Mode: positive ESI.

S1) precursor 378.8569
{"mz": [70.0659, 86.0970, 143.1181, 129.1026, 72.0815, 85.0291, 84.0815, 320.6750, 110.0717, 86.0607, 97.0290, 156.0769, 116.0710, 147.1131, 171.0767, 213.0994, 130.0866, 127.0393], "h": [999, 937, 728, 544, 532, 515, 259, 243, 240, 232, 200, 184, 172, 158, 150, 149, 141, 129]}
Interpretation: Fragments with one fitting formula: 171.0767 C7H11N2O3+, 156.0769 C6H10N3O2+, 147.1131 C6H15N2O2+, 116.0710 C5H10NO2+, 110.0717 C5H8N3+, 97.0290 C5H5O2+, 86.0970 C5H12N+, 86.0607 C4H8NO+, 85.0291 C4H5O2+, 84.0815 C5H10N+, 72.0815 C4H10N+, 70.0659 C4H8N+. Possible markers: 110.0717 (histidine immonium), 86.0970 (leucine or isoleucine immonium), 84.0815 (lysine or pipecolate immonium). It comes off at 7.2 min.

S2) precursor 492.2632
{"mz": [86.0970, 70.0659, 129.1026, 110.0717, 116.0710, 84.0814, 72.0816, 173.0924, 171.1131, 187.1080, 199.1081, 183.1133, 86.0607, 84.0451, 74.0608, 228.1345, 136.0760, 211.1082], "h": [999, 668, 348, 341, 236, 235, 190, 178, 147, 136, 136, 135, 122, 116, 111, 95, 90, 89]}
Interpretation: Fragments with one fitting formula: 173.0924 C7H13N2O3+, 116.0710 C5H10NO2+, 110.0717 C5H8N3+, 86.0970 C5H12N+, 86.0607 C4H8NO+, 84.0814 C5H10N+, 84.0451 C4H6NO+, 74.0608 C3H8NO+, 72.0816 C4H10N+, 70.0659 C4H8N+. Possible markers: 110.0717 (histidine immonium), 86.0970 (leucine or isoleucine immonium), 84.0814 (lysine or pipecolate immonium). It comes off at 7.2 min.

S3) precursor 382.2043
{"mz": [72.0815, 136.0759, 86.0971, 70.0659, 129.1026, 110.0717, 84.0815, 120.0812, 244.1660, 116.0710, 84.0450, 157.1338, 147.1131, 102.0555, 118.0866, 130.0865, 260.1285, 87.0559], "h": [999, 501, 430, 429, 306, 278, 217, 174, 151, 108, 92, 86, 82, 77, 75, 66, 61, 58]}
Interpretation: Fragments with one fitting formula: 147.1131 C6H15N2O2+, 120.0812 C8H10N+, 118.0866 C5H12NO2+, 116.0710 C5H10NO2+, 110.0717 C5H8N3+, 102.0555 C4H8NO2+, 87.0559 C3H7N2O+, 86.0971 C5H12N+, 84.0815 C5H10N+, 84.0450 C4H6NO+, 72.0815 C4H10N+, 70.0659 C4H8N+. Possible markers: 120.0812 (phenylalanine immonium), 110.0717 (histidine immonium), 86.0971 (leucine or isoleucine immonium). It comes off at 7.2 min.

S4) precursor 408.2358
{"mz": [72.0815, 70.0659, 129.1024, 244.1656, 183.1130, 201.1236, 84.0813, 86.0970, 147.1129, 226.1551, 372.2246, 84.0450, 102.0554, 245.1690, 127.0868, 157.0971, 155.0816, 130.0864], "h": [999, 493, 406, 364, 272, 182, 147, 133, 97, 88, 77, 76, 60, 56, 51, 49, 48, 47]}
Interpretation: Fragments with one fitting formula: 147.1129 C6H15N2O2+, 102.0554 C4H8NO2+, 86.0970 C5H12N+, 84.0813 C5H10N+, 84.0450 C4H6NO+, 72.0815 C4H10N+, 70.0659 C4H8N+. Possible markers: 70.0659 (proline immonium). It comes off at 7.2 min.

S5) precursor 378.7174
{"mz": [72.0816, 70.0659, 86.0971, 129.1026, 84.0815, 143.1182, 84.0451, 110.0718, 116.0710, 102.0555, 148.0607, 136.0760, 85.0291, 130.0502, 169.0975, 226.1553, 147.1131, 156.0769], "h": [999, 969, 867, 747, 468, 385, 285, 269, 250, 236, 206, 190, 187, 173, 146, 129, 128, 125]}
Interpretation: Fragments with one fitting formula: 156.0769 C6H10N3O2+, 147.1131 C6H15N2O2+, 130.0502 C5H8NO3+, 116.0710 C5H10NO2+, 110.0718 C5H8N3+, 102.0555 C4H8NO2+, 86.0971 C5H12N+, 85.0291 C4H5O2+, 84.0815 C5H10N+, 84.0451 C4H6NO+, 72.0816 C4H10N+, 70.0659 C4H8N+. Possible markers: 110.0718 (histidine immonium), 86.0971 (leucine or isoleucine immonium), 84.0815 (lysine or pipecolate immonium). It comes off at 7.2 min.

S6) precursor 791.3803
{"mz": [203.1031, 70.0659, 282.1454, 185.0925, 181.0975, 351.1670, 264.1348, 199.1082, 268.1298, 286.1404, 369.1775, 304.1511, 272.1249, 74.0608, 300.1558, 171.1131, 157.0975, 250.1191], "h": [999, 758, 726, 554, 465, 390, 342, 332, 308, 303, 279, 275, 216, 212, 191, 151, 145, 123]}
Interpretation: Fragments with one fitting formula: 74.0608 C3H8NO+, 70.0659 C4H8N+. Possible markers: 70.0659 (proline immonium). It comes off at 7.3 min.

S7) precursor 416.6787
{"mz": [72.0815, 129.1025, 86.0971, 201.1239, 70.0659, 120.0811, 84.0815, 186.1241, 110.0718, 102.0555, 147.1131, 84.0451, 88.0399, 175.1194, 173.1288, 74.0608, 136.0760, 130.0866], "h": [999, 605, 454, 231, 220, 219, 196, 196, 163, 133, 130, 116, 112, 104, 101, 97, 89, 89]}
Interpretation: Fragments with one fitting formula: 147.1131 C6H15N2O2+, 120.0811 C8H10N+, 110.0718 C5H8N3+, 102.0555 C4H8NO2+, 88.0399 C3H6NO2+, 86.0971 C5H12N+, 84.0815 C5H10N+, 84.0451 C4H6NO+, 74.0608 C3H8NO+, 72.0815 C4H10N+, 70.0659 C4H8N+. Possible markers: 120.0811 (phenylalanine immonium), 110.0718 (histidine immonium), 86.0971 (leucine or isoleucine immonium). It comes off at 7.3 min.

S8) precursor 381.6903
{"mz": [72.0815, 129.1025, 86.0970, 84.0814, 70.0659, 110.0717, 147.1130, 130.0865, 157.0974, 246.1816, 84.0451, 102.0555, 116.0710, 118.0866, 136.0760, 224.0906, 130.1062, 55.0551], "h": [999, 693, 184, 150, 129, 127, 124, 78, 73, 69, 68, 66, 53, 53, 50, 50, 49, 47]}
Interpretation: Fragments with one fitting formula: 147.1130 C6H15N2O2+, 118.0866 C5H12NO2+, 116.0710 C5H10NO2+, 110.0717 C5H8N3+, 102.0555 C4H8NO2+, 86.0970 C5H12N+, 84.0814 C5H10N+, 84.0451 C4H6NO+, 72.0815 C4H10N+, 70.0659 C4H8N+. Possible markers: 86.0970 (leucine or isoleucine immonium), 84.0814 (lysine or pipecolate immonium). It comes off at 7.3 min.

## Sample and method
Sample origin: Mus musculus
Instrument: Q-Exactive
Study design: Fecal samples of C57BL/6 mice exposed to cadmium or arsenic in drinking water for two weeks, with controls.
Run details: time: 2 weeks exposure; strain: C57BL/6; material: feces; method: nanoLC Q-Exactive positive DDA; medium: drinking water
Project: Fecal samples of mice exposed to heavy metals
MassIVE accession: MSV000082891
